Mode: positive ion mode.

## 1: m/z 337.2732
strong (>30%): 67.0542 [C5H7+] 69.0698 [C5H9+] 81.0698 [C6H9+] 83.0854 [C6H11+] 95.0854 [C7H11+] 231.9544 315.0642 337.2724 [precursor]
medium (5-30%): 109.1010 [C8H13+] 297.0535
ID: Probably MG 18:2, C21H38O4, as [M+H-H2O]+. Elutes at 8.5 min.

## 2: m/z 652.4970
strong (>30%): 309.2781 [C20H37O2+]
medium (5-30%): 89.0595 133.0858 310.2815
weak (<5%): 69.0699 81.0698 83.0854 323.1458 507.3628 635.4049
ID: Tentatively CCCCCCCCC=CCCCCCCCC(=O)OCCOCCOCCOCCOCCOCCOCCOCCO or a related isomer (C34H66O10, [M+NH4]+). Elutes at 8.5 min.
Ranked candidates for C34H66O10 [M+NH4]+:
  59% CCCCCCCCC=CCCCCCCCC(=O)OCCOCCOCCOCCOCCOCCOCCOCCO
  41% other

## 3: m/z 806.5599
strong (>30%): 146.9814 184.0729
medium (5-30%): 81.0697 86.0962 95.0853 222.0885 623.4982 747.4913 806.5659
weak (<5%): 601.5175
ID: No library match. No formula scored well. Small ions: 95.0853 C7H11+, 86.0962 C5H12N+, 81.0697 C6H9+. Elutes at 8.5 min.

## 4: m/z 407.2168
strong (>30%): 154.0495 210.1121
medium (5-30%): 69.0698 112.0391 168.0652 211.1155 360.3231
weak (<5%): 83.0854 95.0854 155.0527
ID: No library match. Ranked ion formulas (unconfirmed): C21H31N2O6+ (score 0.60, explains 85%). Under C21H31N2O6+: main product ions: 210.1121 C11H16NO3+, 168.0652 C8H10NO3+, 154.0495 C7H8NO3+, 112.0391 C5H6NO2+, 95.0854 C7H11+, 83.0854 C6H11+, 69.0698 C5H9+. Elutes at 8.6 min.

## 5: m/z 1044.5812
strong (>30%): 135.0801 [C9H11O+] 191.1062 [C12H15O2+]
medium (5-30%): 107.0489 [C7H7O+] 133.0645 [C9H9O+] 173.0957 [C12H13O+] 309.2052 [C18H29O4+] 325.1788 [C21H25O3+] 457.2361 [C30H33O4+]
weak (<5%): 147.0800 [C10H11O+] 741.3752
ID: Ion C63H82NO12+, likely [M+NH4]+ of C63H78O12; structure open. Elutes at 8.6 min.

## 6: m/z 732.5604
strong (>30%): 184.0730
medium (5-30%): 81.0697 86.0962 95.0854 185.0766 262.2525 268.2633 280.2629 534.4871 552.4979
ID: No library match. No formula scored well. Precursor loses C6H12O6 to 552.4979. Small ions: 95.0854 C7H11+, 86.0962 C5H12N+, 81.0697 C6H9+. Elutes at 8.6 min.

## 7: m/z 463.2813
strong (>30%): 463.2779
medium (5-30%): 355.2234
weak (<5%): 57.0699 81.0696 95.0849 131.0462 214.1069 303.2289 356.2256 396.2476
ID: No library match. No formula scored well. Small ions: 95.0849 C7H11+, 81.0696 C6H9+. Elutes at 8.5 min.

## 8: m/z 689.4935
strong (>30%): 353.2289 [C18H34NaO5+] 689.4937 [precursor]
medium (5-30%): 337.2726 [C21H37O3+] 409.2550 [C21H38NaO6+]
weak (<5%): 67.0543 [C5H7+] 69.0699 [C5H9+] 81.0697 [C6H9+] 95.0854 [C7H11+] 109.1009 [C8H13+] 354.2323
ID: Best ion formula, uncertain: C39H70NaO8+. This ion alone may not settle the call. Elutes at 8.6 min.

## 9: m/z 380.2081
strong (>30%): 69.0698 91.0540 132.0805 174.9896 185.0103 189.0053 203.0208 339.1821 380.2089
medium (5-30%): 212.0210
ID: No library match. No formula scored well. Small ions: 132.0805 C9H10N+, 91.0540 C7H7+, 69.0698 C5H9+. Commonly read as 91.0540 (benzyl or tropylium), though other structures fit. Elutes at 8.6 min.

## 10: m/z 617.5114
strong (>30%): 67.0542 [C5H7+] 69.0698 [C5H9+] 81.0697 [C6H9+] 93.0697 [C7H9+] 95.0853 [C7H11+] 109.1009 [C8H13+] 121.1009 261.2208 [C18H29O+] 339.2884 [C21H39O3+] 617.5162 [precursor]
ID: Best ion formula, uncertain: C39H69O5+. Elutes at 8.8 min.

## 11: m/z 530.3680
strong (>30%): 163.0749 [C10H11O2+] 179.0699 [C10H11O3+] 181.0491 [C9H9O4+] 207.0647 [C11H11O4+] 209.0804 [C11H13O4+] 225.0752 [C11H13O5+] 235.0594 [C12H11O5+] 253.0700 [C12H13O6+] 263.1271 [C15H19O4+] 309.1324
ID: Ion C28H52NO8+, likely [M+NH4]+ of C28H48O8; structure open. Elutes at 8.7 min.

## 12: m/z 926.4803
strong (>30%): 135.0801 [C9H11O+] 191.1062 [C12H15O2+]
medium (5-30%): 107.0489 [C7H7O+] 133.0645 [C9H9O+] 161.0956 [C11H13O+] 173.0957 [C12H13O+] 325.1789 [C21H25O3+] 474.2578 475.2492
weak (<5%): 147.0800 [C10H11O+]
ID: Tentatively CC(C)(c1ccc(OCC(O)COc2ccc(C(C)(C)c3ccc(OCC4CO4)cc3)cc2)cc1)c1ccc(OCC(O)COc2ccc(C(C)(C)c3ccc(OCC4CO4)cc3)cc2)cc1 (C57H64O10, [M+NH4]+). Elutes at 8.3 min.
Ranked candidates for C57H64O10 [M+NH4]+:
  65% CC(C)(c1ccc(OCC(O)COc2ccc(C(C)(C)c3ccc(OCC4CO4)cc3)cc2)cc1)c1ccc(OCC(O)COc2ccc(C(C)(C)c3ccc(OCC4CO4)cc3)cc2)cc1
  35% other

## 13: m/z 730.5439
strong (>30%): 95.0853 [C7H11+] 252.2316 [C16H30NO+] 262.2524 [C18H32N+] 280.2628 [C18H34NO+] 532.4714 [C34H62NO3+] 550.4821 [C34H64NO4+]
medium (5-30%): 81.0697 [C6H9+] 109.1010 [C8H13+] 514.4604 533.4749
ID: Probably HexCer 34:2;O4, C40H75NO10, as [M+H]+. Elutes at 8.4 min.

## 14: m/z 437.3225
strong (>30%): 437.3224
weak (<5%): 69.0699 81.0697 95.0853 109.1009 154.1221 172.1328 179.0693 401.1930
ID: Best ion formula, uncertain: C24H46NaO5+. Elutes at 8.6 min.

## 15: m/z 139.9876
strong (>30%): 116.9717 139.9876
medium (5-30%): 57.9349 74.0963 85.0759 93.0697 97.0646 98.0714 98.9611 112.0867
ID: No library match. No formula scored well. Elutes at 8.5 min.

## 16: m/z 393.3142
strong (>30%): 69.0698 [C5H9+] 182.1172 213.1633 [C16H21+] 393.3135 [precursor]
medium (5-30%): 57.0701 [C4H9+] 81.0697 [C6H9+] 83.0853 [C6H11+] 143.0852 [C11H11+] 225.1633 [C17H21+] 251.1789 [C19H23+]
ID: Composition C28H41O+; not identified further. Elutes at 8.5 min.

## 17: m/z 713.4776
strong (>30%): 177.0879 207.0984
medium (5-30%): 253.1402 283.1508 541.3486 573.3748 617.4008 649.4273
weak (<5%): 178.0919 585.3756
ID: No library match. No formula scored well. Elutes at 8.7 min.

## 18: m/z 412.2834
strong (>30%): 182.1171 [C10H16NO2+] 214.1068 412.2832 [precursor]
medium (5-30%): 143.0852 [C11H11+] 170.1171 [C9H16NO2+] 196.0963 [C10H14NO3+] 213.1633 [C16H21+] 225.1633 [C17H21+] 231.1737 [C16H23O+] 394.2728 [C26H36NO2+ (H2O lost)]
ID: Composition C26H38NO3+; not identified further. Class: Prenol lipids. Elutes at 8.6 min.

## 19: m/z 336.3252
strong (>30%): 69.0698 [C5H9+] 81.0697 [C6H9+] 83.0853 [C6H11+] 95.0853 [C7H11+] 97.1010 [C7H13+] 109.1010 [C8H13+] 229.9589 313.0684 319.2985 [C22H39O+ (NH3 lost)] 336.3251 [precursor]
ID: Composition C22H42NO+; not identified further. Elutes at 8.8 min.

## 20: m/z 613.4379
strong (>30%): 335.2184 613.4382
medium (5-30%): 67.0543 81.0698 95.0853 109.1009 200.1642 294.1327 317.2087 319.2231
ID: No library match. No formula scored well. Small ions: 109.1009 C8H13+, 95.0853 C7H11+, 81.0698 C6H9+, 67.0543 C5H7+. Elutes at 8.9 min.

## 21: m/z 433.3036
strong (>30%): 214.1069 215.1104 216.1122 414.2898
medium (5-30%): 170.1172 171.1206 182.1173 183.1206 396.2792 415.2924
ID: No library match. No formula scored well. Small ions: 170.1172 C9H16NO2+. Elutes at 8.3 min.

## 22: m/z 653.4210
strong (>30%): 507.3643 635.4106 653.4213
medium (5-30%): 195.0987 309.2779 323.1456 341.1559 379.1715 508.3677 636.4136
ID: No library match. No formula scored well. Precursor loses H2O to 635.4106, C6H10O4 to 507.3643. Elutes at 8.5 min.

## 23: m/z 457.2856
strong (>30%): 345.1605 [C20H26O3P+] 401.2229 [C24H34O3P+ (C4H8 lost)]
medium (5-30%): 57.0700 [C4H9+] 289.0986 [C16H18O3P+] 402.2261 457.2820 [precursor]
weak (<5%): 69.0698 [C5H9+] 81.0697 95.0854 [C7H11+] 346.1624
ID: Best ion formula, uncertain: C28H42O3P+. A better scan would help confirm this. Elutes at 8.8 min.
Ranked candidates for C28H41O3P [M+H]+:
  17% CC(C)(C)c1cc(C(C)(C)C)c2op(O)oc3c(C(C)(C)C)cc(C(C)(C)C)cc3c2c1
  83% other

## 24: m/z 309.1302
strong (>30%): 309.1298 [precursor]
medium (5-30%): 69.0698 [C5H9+] 95.0853 [C7H11+]
weak (<5%): 55.0545 [C4H7+] 57.0701 [C4H9+] 67.0542 [C5H7+] 81.0697 [C6H9+] 83.0854 [C6H11+] 98.0598 109.1012 [C8H13+]
ID: Best ion formula, uncertain: C14H22NaO6+. A better scan would help confirm this. Elutes at 8.5 min.

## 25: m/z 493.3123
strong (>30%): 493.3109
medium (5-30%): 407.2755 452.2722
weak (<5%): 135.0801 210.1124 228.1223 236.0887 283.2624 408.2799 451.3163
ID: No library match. No formula scored well. Small ions: 135.0801 C9H11O+. Elutes at 8.5 min.

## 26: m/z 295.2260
strong (>30%): 67.0542 [C5H7+] 69.0698 [C5H9+] 71.0854 [C5H11+] 81.0698 [C6H9+] 93.0697 [C7H9+] 95.0854 [C7H11+] 107.0852 [C8H11+] 121.1009 151.1115 [C10H15O+] 277.2154 [C18H29O2+ (H2O lost)]
ID: A weak lead: FA 18:3;O, C18H30O3, [M+H]+. Elutes at 8.7 min.

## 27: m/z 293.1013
strong (>30%): 257.0802 [C15H13O4+ (2 H2O lost)] 275.0908 [C15H15O5+ (H2O lost)]
medium (5-30%): 69.0698 [C5H9+] 81.0697 [C6H9+] 83.0853 [C6H11+] 95.0853 [C7H11+] 97.1010 [C7H13+] 201.0905 [C13H13O2+ (C2H4O4 lost)] 229.0854 [C14H13O3+ (CH2O2 + H2O lost)] 258.0836
ID: Likely Altenuene, COc1cc(O)c2c(c1)C1=CC(O)C(O)CC1(C)OC2=O (C15H16O6, [M+H]+). Elutes at 8.6 min.
Ranked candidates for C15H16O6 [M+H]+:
  88% Altenuene, COc1cc(O)c2c(c1)C1=CC(O)C(O)CC1(C)OC2=O
  12% other

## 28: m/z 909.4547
strong (>30%): 133.0646 [C9H9O+] 135.0801 [C9H11O+] 173.0957 [C12H13O+]
medium (5-30%): 105.0697 [C8H9+] 107.0489 [C7H7O+] 147.0800 [C10H11O+] 191.1063 [C12H15O2+] 209.1168 [C12H17O3+] 285.1479 [C18H21O3+] 325.1788 [C21H25O3+]
ID: Tentatively CC(C)(c1ccc(OCC(O)COc2ccc(C(C)(C)c3ccc(OCC4CO4)cc3)cc2)cc1)c1ccc(OCC(O)COc2ccc(C(C)(C)c3ccc(OCC4CO4)cc3)cc2)cc1 (C57H64O10, [M+H]+). Elutes at 8.4 min.
Ranked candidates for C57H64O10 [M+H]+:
  56% CC(C)(c1ccc(OCC(O)COc2ccc(C(C)(C)c3ccc(OCC4CO4)cc3)cc2)cc1)c1ccc(OCC(O)COc2ccc(C(C)(C)c3ccc(OCC4CO4)cc3)cc2)cc1
  44% other

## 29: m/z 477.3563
strong (>30%): 69.0698 [C5H9+] 309.2780 [C20H37O2+] 310.2814
medium (5-30%): 57.0701 [C4H9+] 83.0853 [C6H11+] 95.0854 [C7H11+] 125.1323 [C9H17+] 285.1845 303.1948 [C19H27O3+] 427.3194 [C28H43O3+ (CH6O2 lost)]
ID: Ion C29H49O5+, likely [M+H]+ of C29H48O5; structure open. Elutes at 8.6 min.

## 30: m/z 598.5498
strong (>30%): 200.1641 [C11H22NO2+] 598.5502 [precursor]
medium (5-30%): 67.0542 [C5H7+] 81.0697 [C6H9+] 95.0853 [C7H11+] 182.1535 [C11H20NO+] 382.3667 [C24H48NO2+]
weak (<5%): 89.0595 98.0598 201.1675
ID: Best ion formula, uncertain: C35H72N3O4+. Elutes at 8.4 min.

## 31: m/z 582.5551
strong (>30%): 184.1692 [C11H22NO+] 582.5548 [precursor]
medium (5-30%): 127.1114 [C8H15O+] 311.2936 [C20H39O2+] 368.3512 [C23H46NO2+]
weak (<5%): 102.0911 [C5H12NO+] 123.1165 [C9H15+] 185.1726 382.3665 [C24H48NO2+] 565.5300
ID: Best ion formula, uncertain: C35H72N3O3+. A better scan would help confirm this. Elutes at 8.8 min.

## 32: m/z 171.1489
strong (>30%): 72.0443 [C3H6NO+ (C6H13N lost)] 89.0707 [C3H9N2O+ (C6H10 lost)] 171.1487 [precursor]
medium (5-30%): 83.0853 [C6H11+ (C3H8N2O lost)] 100.1118 [C6H14N+ (C3H5NO lost)] 130.0497
weak (<5%): 55.0544 [C4H7+] 57.0700 [C4H9+] 84.0443 [C4H6NO+ (C5H13N lost)] 109.1010 [C8H13+ (CH6N2O lost)]
ID: Tentatively 3-Cyclohexyl-1,1-dimethylurea, CN(C)C(=O)NC1CCCCC1 (C9H18N2O, [M+H]+). Elutes at 8.8 min.
Ranked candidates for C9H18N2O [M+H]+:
  63% 3-Cyclohexyl-1,1-dimethylurea, CN(C)C(=O)NC1CCCCC1
  37% other

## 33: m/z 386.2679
strong (>30%): 170.1172 [C9H16NO2+] 214.1069 368.2574 [C24H34NO2+ (H2O lost)] 386.2678 [precursor]
medium (5-30%): 173.1321 [C13H17+] 175.1477 [C13H19+] 191.1791 [C14H23+] 196.0964 [C10H14NO3+] 196.1328 [C11H18NO2+] 369.2606
ID: Ion C24H36NO3+, likely [M+H]+ of C24H35NO3; structure open. Elutes at 8.6 min.

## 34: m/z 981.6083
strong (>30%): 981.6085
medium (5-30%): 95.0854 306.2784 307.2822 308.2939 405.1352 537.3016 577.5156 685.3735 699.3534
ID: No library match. No formula scored well. Small ions: 95.0854 C7H11+. Elutes at 8.9 min.

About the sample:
Sample origin: Alternaria
Mass spectrometer: Q Exactive
Preparation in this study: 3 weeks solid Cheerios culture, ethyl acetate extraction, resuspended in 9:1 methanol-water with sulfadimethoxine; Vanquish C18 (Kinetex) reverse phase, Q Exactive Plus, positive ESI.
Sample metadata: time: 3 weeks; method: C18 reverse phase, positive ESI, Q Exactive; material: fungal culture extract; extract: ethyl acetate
Study: Chemical and Genetic Fungal Diversity
